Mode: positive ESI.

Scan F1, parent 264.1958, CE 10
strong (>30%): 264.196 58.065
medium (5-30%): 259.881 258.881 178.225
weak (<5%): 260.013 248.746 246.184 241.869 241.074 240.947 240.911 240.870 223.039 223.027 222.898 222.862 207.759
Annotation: Likely formula C16H25NO2 ([M+H]+, ion C16H26NO2+). (p = 0.85).
Fragment ions: m/z 264.196 C16H26NO2+ (precursor); m/z 58.065 C3H8N+
Candidates for C16H25NO2 [M+H]+, with the chance of each: 0.44 Tramadol, COc1cccc(C2(O)CCCCC2CN(C)C)c1; 0.03 CC1CCCC(CN(C)C)C1(O)c1cccc(O)c1; 0.03 Desvenlafaxine, CN(C)CC(c1ccc(O)cc1)C1(O)CCCCC1; 0.50 not listed

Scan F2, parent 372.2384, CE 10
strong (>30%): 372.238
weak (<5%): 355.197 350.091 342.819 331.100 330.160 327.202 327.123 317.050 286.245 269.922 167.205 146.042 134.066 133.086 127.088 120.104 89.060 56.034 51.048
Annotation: By mass alone: 133.086 C6H13O3+, 89.060 C4H9O2+. Often a marker: 133.086 (polyethylene glycol unit), 89.060 (polyethylene glycol unit); isomers are possible. No confident formula. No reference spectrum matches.

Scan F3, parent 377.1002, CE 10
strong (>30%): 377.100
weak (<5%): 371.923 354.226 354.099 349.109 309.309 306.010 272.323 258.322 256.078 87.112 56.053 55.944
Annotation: Ion formula probably C20H18NaO6+. A better scan would help confirm this.

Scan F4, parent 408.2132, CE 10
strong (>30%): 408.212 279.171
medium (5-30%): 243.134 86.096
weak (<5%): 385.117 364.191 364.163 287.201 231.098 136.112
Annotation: Tentatively CCC(C)C(NC(=O)CCC(N)C(=O)O)C(=O)NC(Cc1ccccc1)C(=O)O or a related isomer (C20H29N3O6, [M+H]+). (p = 0.69).
Fragment ions: m/z 408.212 C20H30N3O6+ (precursor); m/z 287.201 C19H27O2+; m/z 279.171 C15H23N2O3+; m/z 243.134 C11H19N2O4+; m/z 231.098 C9H15N2O5+; m/z 136.112 C9H14N+; m/z 86.096 C5H12N+
Candidates for C20H29N3O6 [M+H]+, with the chance of each: 0.23 CCC(C)C(NC(=O)CCC(N)C(=O)O)C(=O)NC(Cc1ccccc1)C(=O)O; 0.09 Glu-Ile-Phe, CCC(C)C(NC(=O)C(N)CCC(=O)O)C(=O)NC(Cc1ccccc1)C(=O)O; 0.68 not listed

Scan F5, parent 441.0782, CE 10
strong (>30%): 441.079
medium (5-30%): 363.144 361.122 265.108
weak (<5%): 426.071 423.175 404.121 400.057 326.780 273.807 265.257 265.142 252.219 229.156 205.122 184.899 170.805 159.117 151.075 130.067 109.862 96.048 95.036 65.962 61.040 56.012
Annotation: Mass differences fit SO3 to 361.122. By mass alone: 159.117 C12H15+. Tentative formulas, best first: C18H21N2O7S2+ (44% of fragment height). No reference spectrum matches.

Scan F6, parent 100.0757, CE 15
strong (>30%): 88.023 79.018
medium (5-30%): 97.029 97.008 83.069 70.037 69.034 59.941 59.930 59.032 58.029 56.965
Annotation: Mass differences fit C3H6 to 58.029. By mass alone: 69.034 C4H5O+, 58.029 C2H4NO+. No confident formula. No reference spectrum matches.

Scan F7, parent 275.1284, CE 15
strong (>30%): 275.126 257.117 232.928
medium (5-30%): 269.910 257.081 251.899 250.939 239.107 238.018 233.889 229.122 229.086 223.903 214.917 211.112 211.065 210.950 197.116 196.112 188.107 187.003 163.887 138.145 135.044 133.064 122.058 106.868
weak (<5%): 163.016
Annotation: Mass differences fit H2O to 257.117, 2 H2O to 239.107, CH2O2 to 229.122, CH2O2 + H2O to 211.112. No confident formula. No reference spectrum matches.

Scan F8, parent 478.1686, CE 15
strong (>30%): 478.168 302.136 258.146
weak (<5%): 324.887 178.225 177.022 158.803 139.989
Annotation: Ion formula probably C21H29NNaO10+. (p = 0.67).
Fragment ions: m/z 478.168 C21H29NNaO10+ (precursor); m/z 302.136 C15H21NNaO4+; m/z 258.146 C14H21NNaO2+

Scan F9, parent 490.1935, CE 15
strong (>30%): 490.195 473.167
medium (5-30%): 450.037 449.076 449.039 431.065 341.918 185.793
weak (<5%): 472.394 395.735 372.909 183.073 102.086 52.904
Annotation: Mass differences fit NH3 to 473.167. No confident formula. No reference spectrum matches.

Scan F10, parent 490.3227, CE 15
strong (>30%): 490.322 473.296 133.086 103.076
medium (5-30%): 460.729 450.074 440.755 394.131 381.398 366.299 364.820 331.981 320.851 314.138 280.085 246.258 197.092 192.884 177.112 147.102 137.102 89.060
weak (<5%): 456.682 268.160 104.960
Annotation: [M+NH4]+ of C21H44O11; best candidate, uncertain: COCCOCCOCCOCCOCCOCCOCCOCCOCCOCCO. (p = 0.60).
Fragment ions: m/z 490.322 C21H48NO11+ (precursor); m/z 473.296 C21H45O11+ loss of NH3; m/z 177.112 C8H17O4+; m/z 147.102 C7H15O3+; m/z 133.086 C6H13O3+; m/z 103.076 C5H11O2+; m/z 89.060 C4H9O2+
Candidates for C21H44O11 [M+NH4]+, with the chance of each: 0.60 COCCOCCOCCOCCOCCOCCOCCOCCOCCOCCO; 0.40 not listed

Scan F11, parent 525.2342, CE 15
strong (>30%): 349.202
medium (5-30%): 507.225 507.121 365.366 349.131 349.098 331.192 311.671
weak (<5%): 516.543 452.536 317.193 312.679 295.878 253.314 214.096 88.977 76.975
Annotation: Ion formula probably C26H37O11+. (p = 0.68).
Fragment ions: m/z 349.202 C20H29O5+; m/z 331.192 C20H27O4+

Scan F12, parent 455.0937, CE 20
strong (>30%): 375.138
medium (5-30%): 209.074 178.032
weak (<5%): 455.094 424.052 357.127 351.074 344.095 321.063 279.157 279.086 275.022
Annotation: Ion formula probably C19H23N2O7S2+. A better scan would help confirm this. (p = 0.64).
Fragment ions: m/z 455.094 C19H23N2O7S2+ (precursor); m/z 375.138 C19H23N2O4S+ loss of SO3; m/z 279.086 C14H15O6+; m/z 209.074 C10H13N2OS+; m/z 178.032 C9H8NOS+

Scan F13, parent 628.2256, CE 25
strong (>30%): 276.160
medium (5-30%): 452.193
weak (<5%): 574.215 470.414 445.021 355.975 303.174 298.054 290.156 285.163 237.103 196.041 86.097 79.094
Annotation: Ion formula probably C28H38NO15+. (p = 0.54).
Fragment ions: m/z 452.193 C22H30NO9+; m/z 276.160 C16H22NO3+

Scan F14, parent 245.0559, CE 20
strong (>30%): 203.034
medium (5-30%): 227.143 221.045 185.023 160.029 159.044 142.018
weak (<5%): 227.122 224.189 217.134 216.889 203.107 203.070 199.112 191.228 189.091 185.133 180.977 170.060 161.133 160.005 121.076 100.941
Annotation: Tentative formulas, best first: C12H9N2O4+ (37% of fragment height). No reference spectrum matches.

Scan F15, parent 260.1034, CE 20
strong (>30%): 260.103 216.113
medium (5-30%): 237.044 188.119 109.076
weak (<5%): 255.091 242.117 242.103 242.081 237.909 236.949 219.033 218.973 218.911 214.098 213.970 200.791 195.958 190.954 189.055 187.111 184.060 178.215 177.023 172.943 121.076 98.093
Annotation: Likely formula C13H13N3O3 ([M+H]+, ion C13H14N3O3+). (p = 0.80).
Fragment ions: m/z 260.103 C13H14N3O3+ (precursor); m/z 216.113 C12H14N3O+ loss of CO2; m/z 214.098 C12H12N3O+ loss of CH2O2; m/z 189.055 C11H9O3+ loss of C2H5N3; m/z 188.119 C11H14N3+ loss of C2O3; m/z 121.076 C7H9N2+; m/z 109.076 C6H9N2+

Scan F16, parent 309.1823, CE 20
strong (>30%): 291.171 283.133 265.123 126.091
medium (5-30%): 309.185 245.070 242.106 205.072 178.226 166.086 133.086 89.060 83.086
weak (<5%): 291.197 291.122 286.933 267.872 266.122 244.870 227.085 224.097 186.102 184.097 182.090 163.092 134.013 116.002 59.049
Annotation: Mass differences fit H2O to 291.171. By mass alone: 133.086 C6H13O3+, 126.091 C7H12NO+, 89.060 C4H9O2+, 83.086 C6H11+. Often a marker: 89.060 (polyethylene glycol unit); isomers are possible. No confident formula. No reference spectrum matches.

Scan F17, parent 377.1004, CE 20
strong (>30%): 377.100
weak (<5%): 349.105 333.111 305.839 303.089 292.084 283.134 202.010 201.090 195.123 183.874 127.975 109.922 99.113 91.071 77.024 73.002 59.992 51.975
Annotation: Likely formula C20H18O6 ([M+Na]+, ion C20H18NaO6+).

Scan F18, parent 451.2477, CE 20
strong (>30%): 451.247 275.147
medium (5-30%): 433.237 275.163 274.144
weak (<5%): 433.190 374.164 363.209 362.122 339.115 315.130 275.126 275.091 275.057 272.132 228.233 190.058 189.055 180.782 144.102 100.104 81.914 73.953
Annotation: Mass differences fit H2O to 433.237. By mass alone: 144.102 C7H14NO2+. No confident formula. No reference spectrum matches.

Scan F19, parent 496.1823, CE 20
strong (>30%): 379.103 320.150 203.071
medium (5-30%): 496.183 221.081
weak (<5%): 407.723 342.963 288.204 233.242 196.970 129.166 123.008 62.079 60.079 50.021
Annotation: Ion formula probably C23H30NO11+. (p = 0.76).
Fragment ions: m/z 496.183 C23H30NO11+ (precursor); m/z 379.103 C18H19O9+; m/z 320.150 C17H22NO5+; m/z 221.081 C12H13O4+; m/z 203.071 C12H11O3+

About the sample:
Study organism: Homo sapiens
Title: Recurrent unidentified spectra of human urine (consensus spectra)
